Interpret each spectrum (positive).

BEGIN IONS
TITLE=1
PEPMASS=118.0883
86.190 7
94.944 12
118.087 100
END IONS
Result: Ion formula probably C5H12NO2+. A better scan would help confirm this. Observed at 3.8 min.

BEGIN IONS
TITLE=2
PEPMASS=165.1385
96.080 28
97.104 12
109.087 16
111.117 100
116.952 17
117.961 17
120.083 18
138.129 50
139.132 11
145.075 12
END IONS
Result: Formula candidates: C10H17N2+, score 0.34. Observed at 4.1 min.

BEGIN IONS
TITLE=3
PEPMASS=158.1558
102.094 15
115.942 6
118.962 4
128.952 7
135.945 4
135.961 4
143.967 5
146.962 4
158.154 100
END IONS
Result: Ion formula probably C9H20NO+. Observed at 4.3 min.

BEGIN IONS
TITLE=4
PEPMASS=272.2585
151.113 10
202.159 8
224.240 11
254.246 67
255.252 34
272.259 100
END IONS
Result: Ion formula probably C16H34NO2+. A better scan would help confirm this. Observed at 4.6 min.

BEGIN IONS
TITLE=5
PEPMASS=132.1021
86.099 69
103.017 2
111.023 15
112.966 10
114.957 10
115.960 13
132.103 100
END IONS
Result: Ion formula C6H14NO2+; adduct and structure open. A better scan would help confirm this. Observed at 4.8 min.

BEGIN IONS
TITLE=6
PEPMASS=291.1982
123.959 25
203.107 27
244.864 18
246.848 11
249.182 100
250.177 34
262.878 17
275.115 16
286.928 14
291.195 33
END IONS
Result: Ion formula C18H27O3+; adduct and structure open. A better scan would help confirm this. Much of the strong signal is not assigned to this ion. Observed at 5.5 min.

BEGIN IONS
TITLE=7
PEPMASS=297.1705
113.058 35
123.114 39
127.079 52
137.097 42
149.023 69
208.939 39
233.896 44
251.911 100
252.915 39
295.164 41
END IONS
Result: Ion formula probably C16H25O5+. This ion alone may not settle the call. Much of the strong signal is not assigned to this ion. Observed at 6.0 min.

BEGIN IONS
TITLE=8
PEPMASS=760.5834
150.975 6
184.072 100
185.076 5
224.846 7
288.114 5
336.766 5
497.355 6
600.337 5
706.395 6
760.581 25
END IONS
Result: Ion formula probably C42H83NO8P+. Likely class: Glycerophospholipids. A better scan would help confirm this. Observed at 6.1 min.

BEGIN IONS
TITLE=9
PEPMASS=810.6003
86.122 5
184.073 100 C5H15NO4P+
185.080 12 C9H13O4+
329.153 5
369.250 6
740.869 5
808.544 6
808.589 6
808.996 5
810.591 27
END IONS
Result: Likely the lipid PC 38:4 (C46H84NO8P, [M+H]+). Observed at 6.2 min.

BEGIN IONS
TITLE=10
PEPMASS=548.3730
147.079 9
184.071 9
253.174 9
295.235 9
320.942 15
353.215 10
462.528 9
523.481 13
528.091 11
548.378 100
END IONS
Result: Ion formula probably C28H55NO7P+. A better scan would help confirm this. Observed at 6.4 min.

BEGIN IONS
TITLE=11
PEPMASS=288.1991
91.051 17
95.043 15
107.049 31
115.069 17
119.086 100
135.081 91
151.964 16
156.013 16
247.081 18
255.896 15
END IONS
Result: Formula candidates: C18H26NO2+, score 0.18. Observed at 6.7 min.

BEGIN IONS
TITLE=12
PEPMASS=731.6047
184.072 100 C5H15NO4P+
223.073 7
224.013 5
252.075 8
348.066 6
431.393 7
653.958 7
684.583 7
729.581 16
731.606 19 C41H84N2O6P+ precursor
END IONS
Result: Ion formula probably C41H84N2O6P+. Likely class: Sphingolipids. A better scan would help confirm this. Observed at 6.9 min.

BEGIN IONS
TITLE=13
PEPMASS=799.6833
184.074 100 C5H15NO4P+
185.077 19
273.840 6
369.289 10
391.851 9
424.719 6
579.436 6
618.155 10
797.593 12
797.678 7
END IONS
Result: Likely the lipid SM 41:2;O2 (C46H91N2O6P, [M+H]+). A better scan would help confirm this. Observed at 7.1 min.

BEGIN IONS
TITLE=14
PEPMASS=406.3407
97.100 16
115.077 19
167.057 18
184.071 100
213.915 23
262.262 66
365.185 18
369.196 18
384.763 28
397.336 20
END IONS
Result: Unassigned. Observed at 7.3 min.

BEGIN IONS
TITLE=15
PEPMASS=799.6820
125.082 6
184.072 100 C5H15NO4P+
185.077 9
186.074 5
411.199 5
445.270 5 C23H42O6P+
612.510 4
782.589 5
796.585 7
797.654 9
END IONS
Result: Likely formula C46H91N2O6P ([M+H]+, ion C46H92N2O6P+). A better scan would help confirm this. Observed at 7.5 min.

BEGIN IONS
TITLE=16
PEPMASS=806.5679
184.072 100 C5H15NO4P+
185.075 6
455.197 2
804.586 2
806.564 21 C46H81NO8P+ precursor
END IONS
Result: Tentatively the lipid PC 38:6 (C46H80NO8P, [M+H]+). A better scan would help confirm this. Observed at 8.1 min.

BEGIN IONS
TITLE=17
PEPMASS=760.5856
183.155 6
184.073 100 C5H15NO4P+
185.084 6
323.036 6
369.285 5
538.419 5
618.435 7
757.531 4
758.401 4
760.585 30 C42H83NO8P+ precursor
END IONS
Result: Likely formula C42H82NO8P ([M+H]+, ion C42H83NO8P+). Observed at 8.9 min.

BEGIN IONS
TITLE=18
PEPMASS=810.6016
125.003 5
184.073 100 C5H15NO4P+
186.083 5
409.218 4
629.532 4
806.562 5
807.565 6
807.737 5
808.583 16
810.597 56 C46H85NO8P+ precursor
END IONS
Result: Likely formula C46H84NO8P ([M+H]+, ion C46H85NO8P+). Likely class: Glycerophospholipids. Observed at 9.0 min.

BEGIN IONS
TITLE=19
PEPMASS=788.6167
137.146 10
166.055 8
184.074 100 C5H15NO4P+
185.081 12 C9H13O4+
259.243 7 C19H31+
469.199 7
482.204 8
785.669 9
786.602 9
788.616 53 C44H87NO8P+ precursor
END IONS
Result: Ion formula probably C44H87NO8P+. Observed at 9.3 min.

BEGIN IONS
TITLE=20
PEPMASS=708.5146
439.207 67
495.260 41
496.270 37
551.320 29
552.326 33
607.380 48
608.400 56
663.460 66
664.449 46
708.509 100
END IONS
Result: Formula candidates: C37H76NO7P2+, score 0.13. Mass differences fit C2H7N to 663.460. Observed at 9.5 min.

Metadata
Organism or sample type: Homo sapiens
Instrument: maXis
Preparation in this study: Extraction followed a lab SOP for saliva extraction; LC-MS/MS on a maXis instrument.
Study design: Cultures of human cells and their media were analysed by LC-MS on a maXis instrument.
Sample metadata: method: maXis; material: cell culture
Title: Human cell cultures
Keywords: cell cultures, media
